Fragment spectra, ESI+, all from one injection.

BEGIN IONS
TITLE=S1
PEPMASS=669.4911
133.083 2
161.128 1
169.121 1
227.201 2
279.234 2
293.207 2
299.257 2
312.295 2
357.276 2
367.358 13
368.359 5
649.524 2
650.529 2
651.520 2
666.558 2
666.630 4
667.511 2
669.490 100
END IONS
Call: Best ion formula, uncertain: C36H70NaO9+. Another ion of the same compound would help confirm this. RT = 7.8 min

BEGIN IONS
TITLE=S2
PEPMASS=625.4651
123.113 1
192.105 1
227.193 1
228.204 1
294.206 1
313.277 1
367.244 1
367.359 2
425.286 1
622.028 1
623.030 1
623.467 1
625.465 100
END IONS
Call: Ion formula C34H66NaO8+; adduct and structure open. Another ion of the same compound would help confirm this. RT = 7.9 min

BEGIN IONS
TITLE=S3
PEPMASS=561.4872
81.070 11 C6H9+
95.086 11 C7H11+
109.100 6
123.118 9
124.087 8
135.118 6
137.131 9
209.155 5
261.220 6 C18H29O+
279.231 100 C18H31O2+
280.234 21
282.279 9
309.329 4
310.311 10
END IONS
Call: Best ion formula, uncertain: C36H65O4+. Estimated probability 0.69. RT = 7.9 min

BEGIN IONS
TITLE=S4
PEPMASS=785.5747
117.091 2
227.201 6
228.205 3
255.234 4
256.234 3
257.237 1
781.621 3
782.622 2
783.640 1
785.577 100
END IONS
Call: Ion formula C42H82NaO11+; adduct and structure open. Another ion of the same compound would help confirm this. RT = 7.9 min

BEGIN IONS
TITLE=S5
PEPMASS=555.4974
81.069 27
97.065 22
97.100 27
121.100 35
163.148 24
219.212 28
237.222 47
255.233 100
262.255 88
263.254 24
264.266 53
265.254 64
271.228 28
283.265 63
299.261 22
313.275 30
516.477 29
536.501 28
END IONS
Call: Low-mass fragments fit 163.148 C12H19+, 97.100 C7H13+, 97.065 C6H9O+, 81.069 C6H9+. RT = 8.0 min

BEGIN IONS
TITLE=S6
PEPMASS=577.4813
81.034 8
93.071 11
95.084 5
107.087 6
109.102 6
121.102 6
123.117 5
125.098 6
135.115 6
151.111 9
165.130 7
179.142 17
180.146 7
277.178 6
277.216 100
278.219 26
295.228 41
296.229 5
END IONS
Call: Low-mass fragments fit 123.117 C9H15+, 81.034 C5H5O+. RT = 8.0 min

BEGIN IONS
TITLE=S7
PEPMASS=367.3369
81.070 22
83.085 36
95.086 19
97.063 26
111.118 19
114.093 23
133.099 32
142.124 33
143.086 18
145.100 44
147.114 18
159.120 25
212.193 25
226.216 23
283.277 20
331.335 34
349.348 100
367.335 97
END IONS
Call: Low-mass fragments fit 143.086 C11H11+, 95.086 C7H11+, 83.085 C6H11+, 81.070 C6H9+. RT = 8.1 min

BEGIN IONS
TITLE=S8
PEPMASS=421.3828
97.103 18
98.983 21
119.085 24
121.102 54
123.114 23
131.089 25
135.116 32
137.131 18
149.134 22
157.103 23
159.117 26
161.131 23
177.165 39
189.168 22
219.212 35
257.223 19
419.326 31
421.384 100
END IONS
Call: Best ion formula, uncertain: C31H49+. RT = 8.2 min

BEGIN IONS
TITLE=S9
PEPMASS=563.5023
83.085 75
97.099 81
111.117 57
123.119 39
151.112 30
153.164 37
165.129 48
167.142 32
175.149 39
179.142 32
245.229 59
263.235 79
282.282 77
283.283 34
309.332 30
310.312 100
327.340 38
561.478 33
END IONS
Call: Best ion formula, uncertain: C36H67O4+. This scan alone may not settle the call. Some main peaks are unassigned, so the spectrum may be mixed. RT = 8.2 min

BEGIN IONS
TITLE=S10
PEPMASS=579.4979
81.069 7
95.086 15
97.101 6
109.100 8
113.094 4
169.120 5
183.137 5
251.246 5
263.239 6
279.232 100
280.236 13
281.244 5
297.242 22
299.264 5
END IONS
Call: Low-mass fragments fit 97.101 C7H13+, 95.086 C7H11+. RT = 8.2 min

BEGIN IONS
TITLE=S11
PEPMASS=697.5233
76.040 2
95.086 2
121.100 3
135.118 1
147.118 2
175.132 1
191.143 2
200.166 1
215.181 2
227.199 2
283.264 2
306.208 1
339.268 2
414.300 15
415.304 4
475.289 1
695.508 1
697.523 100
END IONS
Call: Best ion formula, uncertain: C38H74NaO9+. Another ion of the same compound would help confirm this. RT = 8.3 min

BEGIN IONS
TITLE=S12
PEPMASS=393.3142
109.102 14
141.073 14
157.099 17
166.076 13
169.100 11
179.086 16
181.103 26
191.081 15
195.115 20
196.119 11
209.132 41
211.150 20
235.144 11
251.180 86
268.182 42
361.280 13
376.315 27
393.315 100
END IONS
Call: Best ion formula, uncertain: C28H41O+. This scan alone may not settle the call. RT = 8.3 min

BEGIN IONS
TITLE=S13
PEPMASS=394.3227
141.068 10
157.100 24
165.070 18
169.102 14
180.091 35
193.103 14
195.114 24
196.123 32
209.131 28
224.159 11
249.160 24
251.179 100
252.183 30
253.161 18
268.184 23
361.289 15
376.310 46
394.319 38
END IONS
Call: Neutral losses: H2O to 376.310. Low-mass fragments fit 165.070 C13H9+, 157.100 C12H13+. RT = 8.3 min

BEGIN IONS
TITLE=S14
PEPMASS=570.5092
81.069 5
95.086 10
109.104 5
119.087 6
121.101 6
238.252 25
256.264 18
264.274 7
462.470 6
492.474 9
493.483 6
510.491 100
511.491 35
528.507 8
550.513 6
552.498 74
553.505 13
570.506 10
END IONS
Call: C34H68NO5+; most likely C34H67NO5 as [M+H]+. No structure assigned. RT = 8.3 min

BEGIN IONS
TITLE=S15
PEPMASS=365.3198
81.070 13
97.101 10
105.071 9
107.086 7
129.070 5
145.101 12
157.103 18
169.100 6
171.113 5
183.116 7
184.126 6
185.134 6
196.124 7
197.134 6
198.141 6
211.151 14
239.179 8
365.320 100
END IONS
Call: Best ion formula, uncertain: C27H41+. This scan alone may not settle the call. RT = 8.4 min

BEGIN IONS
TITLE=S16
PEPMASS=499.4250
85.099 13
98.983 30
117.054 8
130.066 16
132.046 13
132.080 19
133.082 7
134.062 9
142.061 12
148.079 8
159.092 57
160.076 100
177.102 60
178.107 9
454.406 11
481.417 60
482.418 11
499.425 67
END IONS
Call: Low-mass fragments fit 142.061 C5H8N3O2+, 132.080 C9H10N+, 117.054 C5H9O3+. RT = 8.4 min

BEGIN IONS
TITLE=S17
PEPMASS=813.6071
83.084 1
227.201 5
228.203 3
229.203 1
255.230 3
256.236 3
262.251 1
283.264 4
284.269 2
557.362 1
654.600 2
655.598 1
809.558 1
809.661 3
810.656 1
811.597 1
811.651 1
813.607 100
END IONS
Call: Best ion formula, uncertain: C44H86NaO11+. Another ion of the same compound would help confirm this. RT = 8.4 min

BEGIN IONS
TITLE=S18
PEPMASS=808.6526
81.071 5
199.169 4 C12H23O2+
227.201 100 C14H27O2+
228.202 14
255.232 38 C16H31O2+
256.237 11
283.263 72 C18H35O2+
284.266 11
311.294 5 C20H39O2+
805.599 9
808.650 48 C44H90NO11+ precursor
END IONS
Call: C44H90NO11+; most likely C44H86O11 as [M+NH4]+. No structure assigned. This scan alone may not settle the call. Estimated probability 0.74. RT = 8.5 min.
Possible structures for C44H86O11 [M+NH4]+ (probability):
- 0.40 CCCCCCCCCCCCCCCC(=O)OCCOCCOCCOCCOCCOCCOCCOCCOC(=O)CCCCCCCCCCC
- 0.03 CCCCCCCCCCCCCCCCCC(=O)OCCOCCOCCOCCOCCOCCOCCOCCOC(=O)CCCCCCCCC
- 0.57 other

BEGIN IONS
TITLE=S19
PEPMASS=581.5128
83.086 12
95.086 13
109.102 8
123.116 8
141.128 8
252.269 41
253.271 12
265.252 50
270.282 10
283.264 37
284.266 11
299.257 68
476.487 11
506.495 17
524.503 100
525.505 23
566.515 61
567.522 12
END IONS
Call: Best ion formula, uncertain: C36H69O5+. Some main peaks are unassigned, so the spectrum may be mixed. RT = 8.6 min

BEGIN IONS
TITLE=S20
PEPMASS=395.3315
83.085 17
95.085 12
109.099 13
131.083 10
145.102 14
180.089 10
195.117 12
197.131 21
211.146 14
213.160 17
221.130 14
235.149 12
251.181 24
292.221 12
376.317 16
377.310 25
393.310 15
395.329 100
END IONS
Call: Best ion formula, uncertain: C28H43O+. This scan alone may not settle the call. RT = 8.7 min

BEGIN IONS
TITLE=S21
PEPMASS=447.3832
95.084 6
107.086 5 C8H11+
111.118 5
123.115 4
135.080 22 C9H11O+
136.086 6
139.073 7
163.076 15
165.090 100 C10H13O2+
166.096 10
181.085 6 C10H13O3+
401.377 7 C28H49O+ (CH2O2 lost)
429.372 79 C29H49O2+ (H2O lost)
430.374 18
445.247 7
445.365 4
447.384 56 C29H51O3+ precursor
END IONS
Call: Ion formula C29H51O3+; adduct and structure open. This scan alone may not settle the call. Estimated probability 0.97. RT = 8.7 min.
Possible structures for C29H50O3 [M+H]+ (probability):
- 0.30 Tocopherylquinone, CC1=C(C)C(=O)C(CCC(C)(O)CCCC(C)CCCC(C)CCCC(C)C)=C(C)C1=O
- 0.16 Cc1c(O)c(C)c2c(c1CO)OC(C)(CCCC(C)CCCC(C)CCCC(C)C)CC2
- 0.08 Cc1c(C)c2c(c(C)c1O)CCC(C)(CCCC(C)CC(O)CC(C)CCCC(C)C)O2
- 0.06 Cc1c(C)c2c(c(C)c1O)CCC(C)(CCCCCCCCCCCCCCCCO)O2
- 0.06 13-hydroxy-alpha-tocopherol, Cc1c(C)c2c(c(C)c1O)CCC(C)(CCCC(C)CCCC(C)CCCC(C)CO)O2
- 0.34 other

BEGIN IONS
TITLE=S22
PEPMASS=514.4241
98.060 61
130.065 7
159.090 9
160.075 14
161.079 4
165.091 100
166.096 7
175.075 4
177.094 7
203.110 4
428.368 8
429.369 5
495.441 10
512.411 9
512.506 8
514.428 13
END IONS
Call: Candidate ion formulas, none certain: C33H56NO3+, score 0.25. Low-mass fragments fit 165.091 C10H13O2+, 130.065 C9H8N+, 98.060 C5H8NO+. RT = 8.7 min

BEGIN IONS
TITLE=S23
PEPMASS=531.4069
83.085 4 C6H11+
97.101 5 C7H13+
105.000 100 C3H5O2S+
123.011 19 C3H7O3S+
127.146 6
159.013 5
166.095 5
169.195 12 C12H25+
185.094 4
241.221 5
273.185 10 C18H25O2+
291.193 4
292.196 8
345.211 33
346.210 6
510.519 14
511.525 6
531.410 17 C30H59O5S+ precursor
END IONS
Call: [M+H]+ of C30H58O5S; probably CCCCCCCCCCCCOC(=O)CCSCCC(=O)OCCCCCCC(O)CCCCC or a near isomer. Class: Carboxylic acids and derivatives. Estimated probability 0.74. RT = 8.7 min.
Possible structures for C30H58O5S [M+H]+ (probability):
- 0.14 Didodecyl 3,3'-sulphinylbispropionate, CCCCCCCCCCCCOC(=O)CC[S+]([O-])CCC(=O)OCCCCCCCCCCCC
- 0.14 CCCCCCCCCCCCOC(=O)CCSCCC(=O)OCCCCCCC(O)CCCCC
- 0.72 other

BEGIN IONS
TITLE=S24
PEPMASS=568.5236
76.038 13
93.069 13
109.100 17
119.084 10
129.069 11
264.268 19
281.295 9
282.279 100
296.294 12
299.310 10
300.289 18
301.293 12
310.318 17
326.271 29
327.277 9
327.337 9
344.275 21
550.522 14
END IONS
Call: Low-mass fragments fit 93.069 C7H9+. RT = 8.7 min

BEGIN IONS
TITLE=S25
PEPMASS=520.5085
252.270 7
264.269 100 C18H34N+
265.272 15
282.279 17 C18H36NO+
502.501 6
520.506 21 C34H66NO2+ precursor
END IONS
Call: Best ion formula, uncertain: C34H66NO2+. This spectrum alone may not be enough to confirm it. Estimated probability 0.72. RT = 8.9 min

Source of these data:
Organism or sample type: Homo sapiens
Acquired on: maXis
Study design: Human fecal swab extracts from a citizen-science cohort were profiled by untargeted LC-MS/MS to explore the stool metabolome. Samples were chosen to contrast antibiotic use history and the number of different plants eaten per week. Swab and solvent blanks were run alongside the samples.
Material: feces (swab extract)
Extract: 90% ethanol
Study: AMG 500 09202016
